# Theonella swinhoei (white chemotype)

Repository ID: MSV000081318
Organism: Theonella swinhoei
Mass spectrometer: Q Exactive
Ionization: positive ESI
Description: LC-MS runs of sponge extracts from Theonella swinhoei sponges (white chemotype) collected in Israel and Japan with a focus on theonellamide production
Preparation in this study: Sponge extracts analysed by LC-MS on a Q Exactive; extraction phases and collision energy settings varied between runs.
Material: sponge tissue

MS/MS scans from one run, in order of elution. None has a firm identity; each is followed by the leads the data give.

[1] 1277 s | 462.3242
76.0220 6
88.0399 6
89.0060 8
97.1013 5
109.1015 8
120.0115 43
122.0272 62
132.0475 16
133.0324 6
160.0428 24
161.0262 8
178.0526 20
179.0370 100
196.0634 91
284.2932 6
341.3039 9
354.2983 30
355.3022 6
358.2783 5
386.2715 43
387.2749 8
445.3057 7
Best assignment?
By mass alone: 109.1015 C8H13+, 88.0399 C3H6NO2+.

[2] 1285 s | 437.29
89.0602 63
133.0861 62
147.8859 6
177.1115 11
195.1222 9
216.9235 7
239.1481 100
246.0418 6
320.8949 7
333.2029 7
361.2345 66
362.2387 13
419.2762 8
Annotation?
By mass alone: 133.0861 C6H13O3+, 89.0602 C4H9O2+.

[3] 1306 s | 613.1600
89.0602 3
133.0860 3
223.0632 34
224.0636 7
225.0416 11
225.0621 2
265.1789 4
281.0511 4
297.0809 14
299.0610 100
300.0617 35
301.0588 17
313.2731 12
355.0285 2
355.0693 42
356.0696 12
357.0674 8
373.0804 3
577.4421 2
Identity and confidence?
Likely siloxane background ion.

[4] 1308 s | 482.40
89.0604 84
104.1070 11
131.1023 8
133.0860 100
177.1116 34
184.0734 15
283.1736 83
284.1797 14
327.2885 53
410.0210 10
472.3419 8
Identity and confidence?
By mass alone: 104.1070 C5H14NO+, 89.0604 C4H9O2+.

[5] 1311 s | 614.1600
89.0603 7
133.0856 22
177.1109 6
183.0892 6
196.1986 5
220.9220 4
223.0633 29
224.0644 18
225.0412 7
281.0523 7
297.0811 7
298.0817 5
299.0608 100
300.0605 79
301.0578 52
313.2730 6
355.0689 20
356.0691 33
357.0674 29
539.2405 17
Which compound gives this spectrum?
Likely siloxane background ion.

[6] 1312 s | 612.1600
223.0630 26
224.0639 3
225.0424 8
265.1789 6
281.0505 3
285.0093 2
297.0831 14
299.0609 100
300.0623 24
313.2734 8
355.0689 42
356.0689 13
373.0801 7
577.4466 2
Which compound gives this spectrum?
Likely siloxane background ion.

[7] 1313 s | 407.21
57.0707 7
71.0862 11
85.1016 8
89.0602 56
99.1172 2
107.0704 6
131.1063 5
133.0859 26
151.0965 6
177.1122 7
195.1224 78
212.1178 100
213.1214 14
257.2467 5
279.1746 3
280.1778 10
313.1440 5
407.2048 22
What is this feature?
By mass alone: 107.0704 C4H11O3+, 89.0602 C4H9O2+, 85.1016 C6H13+, 71.0862 C5H11+, 57.0707 C4H9+.

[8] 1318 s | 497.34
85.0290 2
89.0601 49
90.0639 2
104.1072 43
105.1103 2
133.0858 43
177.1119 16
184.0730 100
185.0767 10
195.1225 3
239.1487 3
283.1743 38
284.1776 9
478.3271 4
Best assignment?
Ion formula probably C24H51NO7P+. What was isolated is the M+1 isotope of that ion.

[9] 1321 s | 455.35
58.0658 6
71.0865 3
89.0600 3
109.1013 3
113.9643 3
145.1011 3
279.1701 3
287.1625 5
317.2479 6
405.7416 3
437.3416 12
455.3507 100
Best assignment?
By mass alone: 145.1011 C11H13+, 109.1013 C8H13+, 89.0600 C4H9O2+, 58.0658 C3H8N+.

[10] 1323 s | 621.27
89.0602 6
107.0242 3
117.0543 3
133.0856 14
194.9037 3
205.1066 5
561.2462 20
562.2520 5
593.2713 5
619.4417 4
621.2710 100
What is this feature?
By mass alone: 117.0543 C5H9O3+, 89.0602 C4H9O2+.

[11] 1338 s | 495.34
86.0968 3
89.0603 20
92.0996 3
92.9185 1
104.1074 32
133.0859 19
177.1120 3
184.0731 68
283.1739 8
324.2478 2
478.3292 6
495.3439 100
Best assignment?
By mass alone: 104.1074 C5H14NO+, 89.0603 C4H9O2+.

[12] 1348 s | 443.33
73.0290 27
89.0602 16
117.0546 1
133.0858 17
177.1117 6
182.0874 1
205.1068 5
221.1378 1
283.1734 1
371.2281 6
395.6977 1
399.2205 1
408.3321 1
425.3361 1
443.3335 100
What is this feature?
By mass alone: 89.0602 C4H9O2+, 73.0290 C3H5O2+.

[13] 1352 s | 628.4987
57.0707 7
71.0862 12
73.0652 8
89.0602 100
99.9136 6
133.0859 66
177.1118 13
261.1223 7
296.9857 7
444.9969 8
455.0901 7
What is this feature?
By mass alone: 89.0602 C4H9O2+, 73.0652 C4H9O+, 71.0862 C5H11+, 57.0707 C4H9+.

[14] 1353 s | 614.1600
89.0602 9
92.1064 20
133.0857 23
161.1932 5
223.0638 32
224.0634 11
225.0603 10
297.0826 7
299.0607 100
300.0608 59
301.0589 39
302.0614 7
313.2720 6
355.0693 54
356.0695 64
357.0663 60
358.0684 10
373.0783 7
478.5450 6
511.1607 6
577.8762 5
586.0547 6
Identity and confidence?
Likely siloxane background ion.

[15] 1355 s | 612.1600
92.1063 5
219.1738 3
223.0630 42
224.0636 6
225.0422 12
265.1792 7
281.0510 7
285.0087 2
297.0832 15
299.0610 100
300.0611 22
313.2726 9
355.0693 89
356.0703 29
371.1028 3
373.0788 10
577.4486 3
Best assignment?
Likely siloxane background ion.

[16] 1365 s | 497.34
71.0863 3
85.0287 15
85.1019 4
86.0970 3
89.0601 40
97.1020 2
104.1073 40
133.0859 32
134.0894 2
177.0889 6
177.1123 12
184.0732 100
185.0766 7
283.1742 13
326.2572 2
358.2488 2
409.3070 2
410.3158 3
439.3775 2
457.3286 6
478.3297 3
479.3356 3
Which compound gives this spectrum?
Ion formula probably C24H51NO7P+. What was isolated is the M+1 isotope of that ion.

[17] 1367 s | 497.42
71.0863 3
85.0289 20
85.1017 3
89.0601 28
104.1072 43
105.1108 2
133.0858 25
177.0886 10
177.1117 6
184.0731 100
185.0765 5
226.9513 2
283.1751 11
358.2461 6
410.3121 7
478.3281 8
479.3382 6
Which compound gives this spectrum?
By mass alone: 104.1072 C5H14NO+, 89.0601 C4H9O2+, 85.0289 C4H5O2+.

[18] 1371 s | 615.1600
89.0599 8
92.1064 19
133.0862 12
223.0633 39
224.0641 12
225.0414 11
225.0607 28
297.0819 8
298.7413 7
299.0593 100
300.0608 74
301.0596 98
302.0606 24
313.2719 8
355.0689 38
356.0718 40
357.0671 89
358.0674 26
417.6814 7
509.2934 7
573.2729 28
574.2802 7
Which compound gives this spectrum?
By mass alone: 133.0862 C6H13O3+, 89.0599 C4H9O2+.

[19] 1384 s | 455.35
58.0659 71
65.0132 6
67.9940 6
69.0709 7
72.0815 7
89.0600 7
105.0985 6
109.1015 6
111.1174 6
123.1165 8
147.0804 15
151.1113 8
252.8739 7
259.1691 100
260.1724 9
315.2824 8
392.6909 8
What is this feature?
By mass alone: 123.1165 C9H15+, 111.1174 C8H15+, 109.1015 C8H13+, 89.0600 C4H9O2+, 72.0815 C4H10N+, 58.0659 C3H8N+.

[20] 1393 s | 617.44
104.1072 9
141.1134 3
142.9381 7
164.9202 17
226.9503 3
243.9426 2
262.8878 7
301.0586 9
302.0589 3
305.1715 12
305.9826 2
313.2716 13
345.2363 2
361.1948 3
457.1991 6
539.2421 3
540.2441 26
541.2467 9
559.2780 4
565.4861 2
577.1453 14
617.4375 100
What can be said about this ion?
By mass alone: 141.1134 C6H13N4+, 104.1072 C5H14NO+.

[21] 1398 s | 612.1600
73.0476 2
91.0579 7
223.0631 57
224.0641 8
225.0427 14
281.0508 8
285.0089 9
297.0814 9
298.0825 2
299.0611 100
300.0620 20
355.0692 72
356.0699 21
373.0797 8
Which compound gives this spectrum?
Likely siloxane background ion.

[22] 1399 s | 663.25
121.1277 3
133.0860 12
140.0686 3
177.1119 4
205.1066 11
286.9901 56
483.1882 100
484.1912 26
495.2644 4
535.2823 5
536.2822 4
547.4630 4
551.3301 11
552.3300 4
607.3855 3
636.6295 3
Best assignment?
By mass alone: 133.0860 C6H13O3+.
